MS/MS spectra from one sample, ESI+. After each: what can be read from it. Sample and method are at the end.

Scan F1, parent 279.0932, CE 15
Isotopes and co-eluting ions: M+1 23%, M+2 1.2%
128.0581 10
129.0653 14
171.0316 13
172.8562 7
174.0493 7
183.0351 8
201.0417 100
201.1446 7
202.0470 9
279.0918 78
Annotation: Likely Triphenylphosphine oxide, O=P(c1ccccc1)(c1ccccc1)c1ccccc1 (C18H15OP, [M+H]+). Some main peaks are unassigned, so the spectrum may be mixed. Retention time: 187 s.

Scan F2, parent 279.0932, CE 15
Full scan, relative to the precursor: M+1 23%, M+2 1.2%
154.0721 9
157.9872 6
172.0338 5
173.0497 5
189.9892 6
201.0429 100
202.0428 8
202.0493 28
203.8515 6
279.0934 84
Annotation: C18H16OP+; most likely C18H15OP as [M+H]+. No structure assigned. Some main peaks are unassigned, so the spectrum may be mixed. Retention time: 188 s.

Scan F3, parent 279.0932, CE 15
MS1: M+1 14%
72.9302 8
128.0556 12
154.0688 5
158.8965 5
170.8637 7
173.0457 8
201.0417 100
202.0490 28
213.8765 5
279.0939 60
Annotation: Likely Triphenylphosphine oxide, O=P(c1ccccc1)(c1ccccc1)c1ccccc1 (C18H15OP, [M+H]+). Some main peaks are unassigned, so the spectrum may be mixed. Retention time: 190 s.

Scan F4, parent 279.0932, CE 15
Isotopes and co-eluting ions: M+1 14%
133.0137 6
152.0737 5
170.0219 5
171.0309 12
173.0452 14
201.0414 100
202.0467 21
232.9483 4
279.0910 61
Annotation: Likely Triphenylphosphine oxide, O=P(c1ccccc1)(c1ccccc1)c1ccccc1 (C18H15OP, [M+H]+). Some main peaks are unassigned, so the spectrum may be mixed. Retention time: 191 s.

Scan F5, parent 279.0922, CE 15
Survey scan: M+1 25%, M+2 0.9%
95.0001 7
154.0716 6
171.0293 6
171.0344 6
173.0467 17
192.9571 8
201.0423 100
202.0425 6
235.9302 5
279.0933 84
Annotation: Likely Triphenylphosphine oxide, O=P(c1ccccc1)(c1ccccc1)c1ccccc1 (C18H15OP, [M+H]+). Some main peaks are unassigned, so the spectrum may be mixed. Retention time: 192 s.

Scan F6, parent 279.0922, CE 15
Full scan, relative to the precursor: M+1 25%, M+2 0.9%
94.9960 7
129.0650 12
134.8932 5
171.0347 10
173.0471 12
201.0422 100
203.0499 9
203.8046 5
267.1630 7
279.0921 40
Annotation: Ion formula C18H16OP+; adduct and structure open. This scan alone may not settle the call. Some main peaks are unassigned, so the spectrum may be mixed. Retention time: 192 s.

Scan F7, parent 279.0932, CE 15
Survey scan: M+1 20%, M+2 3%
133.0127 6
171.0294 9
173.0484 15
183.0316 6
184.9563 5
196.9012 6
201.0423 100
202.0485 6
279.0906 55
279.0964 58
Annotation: Ion formula C18H16OP+; adduct and structure open. This scan alone may not settle the call. Some main peaks are unassigned, so the spectrum may be mixed. Retention time: 193 s.

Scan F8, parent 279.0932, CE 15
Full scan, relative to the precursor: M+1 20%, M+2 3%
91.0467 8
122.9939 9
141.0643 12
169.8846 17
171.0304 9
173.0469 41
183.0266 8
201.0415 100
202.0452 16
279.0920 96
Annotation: Likely Triphenylphosphine oxide, O=P(c1ccccc1)(c1ccccc1)c1ccccc1 (C18H15OP, [M+H]+). Some main peaks are unassigned, so the spectrum may be mixed. Retention time: 193 s.

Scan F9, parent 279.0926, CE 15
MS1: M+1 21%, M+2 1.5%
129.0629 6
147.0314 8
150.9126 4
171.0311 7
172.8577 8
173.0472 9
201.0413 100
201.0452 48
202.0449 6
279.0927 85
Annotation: Likely Triphenylphosphine oxide, O=P(c1ccccc1)(c1ccccc1)c1ccccc1 (C18H15OP, [M+H]+). Retention time: 194 s.

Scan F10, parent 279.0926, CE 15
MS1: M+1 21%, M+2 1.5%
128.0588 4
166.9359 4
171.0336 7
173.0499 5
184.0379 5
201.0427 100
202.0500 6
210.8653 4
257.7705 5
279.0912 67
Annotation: Ion formula C18H16OP+; adduct and structure open. This scan alone may not settle the call. Some main peaks are unassigned, so the spectrum may be mixed. Retention time: 195 s.

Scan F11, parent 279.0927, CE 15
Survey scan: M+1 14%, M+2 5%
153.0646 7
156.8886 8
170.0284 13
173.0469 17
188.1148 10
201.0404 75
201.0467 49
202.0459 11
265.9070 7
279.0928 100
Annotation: Ion formula C18H16OP+; adduct and structure open. Retention time: 196 s.

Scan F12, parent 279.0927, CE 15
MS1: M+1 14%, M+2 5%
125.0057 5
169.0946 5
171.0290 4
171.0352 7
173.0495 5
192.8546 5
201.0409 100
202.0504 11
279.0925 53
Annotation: Likely Triphenylphosphine oxide, O=P(c1ccccc1)(c1ccccc1)c1ccccc1 (C18H15OP, [M+H]+). Some main peaks are unassigned, so the spectrum may be mixed. Retention time: 196 s.

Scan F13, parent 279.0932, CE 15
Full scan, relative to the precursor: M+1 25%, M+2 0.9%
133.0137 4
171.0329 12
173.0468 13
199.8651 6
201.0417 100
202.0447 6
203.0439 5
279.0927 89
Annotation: Likely Triphenylphosphine oxide, O=P(c1ccccc1)(c1ccccc1)c1ccccc1 (C18H15OP, [M+H]+). Some main peaks are unassigned, so the spectrum may be mixed. Retention time: 197 s.

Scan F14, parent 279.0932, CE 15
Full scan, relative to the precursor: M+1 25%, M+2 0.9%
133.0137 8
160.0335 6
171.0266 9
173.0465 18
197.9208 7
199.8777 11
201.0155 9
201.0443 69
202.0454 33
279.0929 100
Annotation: C18H15OP, seen as [M+H]+; assigned to Triphenylphosphine oxide, O=P(c1ccccc1)(c1ccccc1)c1ccccc1. Retention time: 198 s.

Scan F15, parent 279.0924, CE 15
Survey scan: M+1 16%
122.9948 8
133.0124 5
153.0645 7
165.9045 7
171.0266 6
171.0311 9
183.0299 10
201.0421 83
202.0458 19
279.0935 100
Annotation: Ion formula C18H16OP+; adduct and structure open. This scan alone may not settle the call. Some main peaks are unassigned, so the spectrum may be mixed. Retention time: 199 s.

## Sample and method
MS platform: Waters SYNAPT G2-S
